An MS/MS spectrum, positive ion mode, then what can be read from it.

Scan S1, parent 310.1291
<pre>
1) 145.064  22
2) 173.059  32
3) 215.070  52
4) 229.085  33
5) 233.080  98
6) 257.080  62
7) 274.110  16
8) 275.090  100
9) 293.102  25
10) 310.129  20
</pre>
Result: Precursor loses NH3 to 293.102. Ion formula probably C12H24NO6S+. A better scan would help confirm this. Some main peaks are unassigned, so the spectrum may be mixed. RT 3.8 min.

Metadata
Sample origin: Mus musculus
MS platform: Q Exactive
Project: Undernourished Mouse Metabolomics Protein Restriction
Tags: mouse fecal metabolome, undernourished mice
